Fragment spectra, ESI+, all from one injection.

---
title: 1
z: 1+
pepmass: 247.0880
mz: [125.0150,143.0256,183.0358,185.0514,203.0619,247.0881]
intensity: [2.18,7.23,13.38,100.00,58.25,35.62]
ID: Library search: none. Candidate ion formulas, none certain: C14H16O2P+, score 0.83; C10H13F2N2O3+, score 0.08. Eluted at 161 s.

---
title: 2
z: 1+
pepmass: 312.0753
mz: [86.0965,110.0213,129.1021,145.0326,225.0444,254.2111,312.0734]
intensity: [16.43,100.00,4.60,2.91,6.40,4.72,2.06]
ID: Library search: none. Candidate ion formulas, none certain: C10H20NO6P2+, score 0.09. Fragments with one fitting formula: 86.0965 C5H12N+. Eluted at 156 s.

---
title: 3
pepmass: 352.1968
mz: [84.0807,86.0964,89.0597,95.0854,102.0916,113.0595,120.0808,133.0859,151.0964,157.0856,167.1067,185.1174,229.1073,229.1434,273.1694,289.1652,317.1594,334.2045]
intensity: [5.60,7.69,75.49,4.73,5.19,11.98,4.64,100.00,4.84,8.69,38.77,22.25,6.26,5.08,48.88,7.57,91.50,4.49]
ion: [null,null,"C4H9O2+","C7H11+",null,"C6H9O2+",null,"C6H13O3+","C6H15O4+","C8H13O3+","C10H15O2+","C10H17O3+",null,"C12H21O4+","C14H25O5+","C14H25O6+","C15H25O7+",null]
ID: Ion formula probably C15H30NO8+. Confidence 0.65. Eluted at 151 s.

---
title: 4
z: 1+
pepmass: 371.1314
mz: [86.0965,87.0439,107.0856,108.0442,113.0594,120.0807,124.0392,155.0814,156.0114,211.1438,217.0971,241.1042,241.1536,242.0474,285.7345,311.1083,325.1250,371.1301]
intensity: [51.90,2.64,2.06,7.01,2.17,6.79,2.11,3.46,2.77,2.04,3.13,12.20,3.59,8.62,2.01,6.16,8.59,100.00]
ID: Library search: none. Formula: undetermined. Mass differences fit CH2O2 to 325.1250. Fragments with one fitting formula: 155.0814 C7H11N2O2+, 120.0807 C8H10N+, 108.0442 C6H6NO+, 87.0439 C4H7O2+, 86.0965 C5H12N+. Eluted at 164 s.

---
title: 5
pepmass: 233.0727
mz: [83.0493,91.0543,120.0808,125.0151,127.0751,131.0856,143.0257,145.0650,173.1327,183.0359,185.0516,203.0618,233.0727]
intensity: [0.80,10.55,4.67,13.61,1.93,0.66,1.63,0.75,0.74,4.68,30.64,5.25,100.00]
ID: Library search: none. Candidate ion formulas, none certain: C13H14O2P+, score 0.79. Mass differences fit CH2O to 203.0618. Fragments with one fitting formula: 91.0543 C7H7+. Eluted at 160 s.

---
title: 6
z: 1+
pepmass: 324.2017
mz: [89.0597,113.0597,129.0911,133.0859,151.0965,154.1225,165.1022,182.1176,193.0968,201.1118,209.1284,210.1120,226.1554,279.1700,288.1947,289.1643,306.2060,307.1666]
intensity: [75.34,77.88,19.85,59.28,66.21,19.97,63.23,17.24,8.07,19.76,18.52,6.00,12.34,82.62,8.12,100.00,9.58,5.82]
ion: ["C4H9O2+","C6H9O2+","C7H13O2+","C6H13O3+","C6H15O4+","C9H16NO+",null,null,null,null,null,"C11H16NO3+",null,null,null,"C14H25O6+",null,null]
ID: Ion formula probably C14H30NO7+. Confidence 0.51. Eluted at 158 s.

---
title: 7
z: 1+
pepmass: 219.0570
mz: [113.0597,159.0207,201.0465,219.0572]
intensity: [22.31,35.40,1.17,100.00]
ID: Ion formula probably C12H12O2P+. Eluted at 163 s.

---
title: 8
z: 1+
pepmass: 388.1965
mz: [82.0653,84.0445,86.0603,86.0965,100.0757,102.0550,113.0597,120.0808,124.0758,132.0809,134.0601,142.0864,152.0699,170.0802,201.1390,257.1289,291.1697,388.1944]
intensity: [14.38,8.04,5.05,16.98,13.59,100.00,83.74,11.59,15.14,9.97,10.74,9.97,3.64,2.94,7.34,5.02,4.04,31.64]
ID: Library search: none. Formula: undetermined. Fragments with one fitting formula: 142.0864 C7H12NO2+, 132.0809 C9H10N+, 124.0758 C7H10NO+, 120.0808 C8H10N+, 113.0597 C6H9O2+, 102.0550 C4H8NO2+, 100.0757 C5H10NO+, 86.0965 C5H12N+, 86.0603 C4H8NO+, 84.0445 C4H6NO+, 82.0653 C5H8N+. Eluted at 153 s.

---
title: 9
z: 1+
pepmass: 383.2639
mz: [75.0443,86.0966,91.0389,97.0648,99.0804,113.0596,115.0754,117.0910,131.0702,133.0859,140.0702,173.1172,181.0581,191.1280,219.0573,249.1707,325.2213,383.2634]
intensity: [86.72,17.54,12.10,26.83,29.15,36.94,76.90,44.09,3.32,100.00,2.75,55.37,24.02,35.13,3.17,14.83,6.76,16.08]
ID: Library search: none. Formula: undetermined. Fragments with one fitting formula: 173.1172 C9H17O3+, 133.0859 C6H13O3+, 117.0910 C6H13O2+, 115.0754 C6H11O2+, 113.0596 C6H9O2+, 99.0804 C6H11O+, 97.0648 C6H9O+, 91.0389 C3H7O3+, 86.0966 C5H12N+, 75.0443 C3H7O2+. Eluted at 155 s.

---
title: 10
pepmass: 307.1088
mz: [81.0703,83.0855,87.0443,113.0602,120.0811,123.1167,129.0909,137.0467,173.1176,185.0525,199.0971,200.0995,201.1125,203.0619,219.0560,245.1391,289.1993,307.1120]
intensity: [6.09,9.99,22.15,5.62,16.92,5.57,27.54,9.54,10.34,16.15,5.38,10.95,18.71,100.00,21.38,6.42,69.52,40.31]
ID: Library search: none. Formula: undetermined. Fragments with one fitting formula: 129.0909 C7H13O2+, 123.1167 C9H15+, 120.0811 C8H10N+, 113.0602 C6H9O2+, 87.0443 C4H7O2+, 83.0855 C6H11+, 81.0703 C6H9+. Eluted at 152 s.

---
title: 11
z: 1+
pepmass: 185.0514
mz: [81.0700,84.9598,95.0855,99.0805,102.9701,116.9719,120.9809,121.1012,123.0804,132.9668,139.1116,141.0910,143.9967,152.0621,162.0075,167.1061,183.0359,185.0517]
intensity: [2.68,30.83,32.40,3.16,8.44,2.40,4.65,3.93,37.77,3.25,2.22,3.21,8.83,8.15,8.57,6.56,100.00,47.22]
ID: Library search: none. Formula: undetermined. Fragments with one fitting formula: 123.0804 C8H11O+. Eluted at 162 s.

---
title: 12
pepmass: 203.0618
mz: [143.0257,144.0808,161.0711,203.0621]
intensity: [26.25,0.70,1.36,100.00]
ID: Ion formula probably C12H12OP+. May be an in-source fragment. Eluted at 154 s.

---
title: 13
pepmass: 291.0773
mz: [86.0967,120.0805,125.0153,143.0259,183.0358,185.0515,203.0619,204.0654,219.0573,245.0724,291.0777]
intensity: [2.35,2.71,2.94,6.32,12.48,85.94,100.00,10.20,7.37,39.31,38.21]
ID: Reads as calcium adduct ion (CaC13H17NO4+). Confidence 0.58. Eluted at 152 s.

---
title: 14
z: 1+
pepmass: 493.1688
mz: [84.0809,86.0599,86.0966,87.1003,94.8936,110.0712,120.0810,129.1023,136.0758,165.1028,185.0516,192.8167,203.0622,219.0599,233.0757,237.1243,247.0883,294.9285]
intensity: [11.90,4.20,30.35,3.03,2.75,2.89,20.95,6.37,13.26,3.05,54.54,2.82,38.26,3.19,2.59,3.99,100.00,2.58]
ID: The ion at 247.0883 would be the monomer if this is a proton-bound dimer. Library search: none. Formula: undetermined. Fragments with one fitting formula: 136.0758 C8H10NO+, 129.1023 C6H13N2O+, 120.0810 C8H10N+, 86.0966 C5H12N+, 84.0809 C5H10N+. Eluted at 162 s.

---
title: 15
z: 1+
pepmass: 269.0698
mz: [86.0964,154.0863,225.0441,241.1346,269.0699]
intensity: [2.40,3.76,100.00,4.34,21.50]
ion: [null,null,"C8H9N4O2S+",null,"precursor"]
ID: Likely formula C10H12N4O3S ([M+H]+, ion C10H13N4O3S+). Confidence 0.72. Eluted at 161 s.

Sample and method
Sample origin: Homo sapiens
Instrument: Q Exactive
Study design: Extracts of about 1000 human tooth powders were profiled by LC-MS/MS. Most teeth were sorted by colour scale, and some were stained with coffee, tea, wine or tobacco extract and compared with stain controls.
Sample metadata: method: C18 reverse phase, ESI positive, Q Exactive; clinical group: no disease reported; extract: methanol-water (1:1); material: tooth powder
Study: phase2 1000 teeth
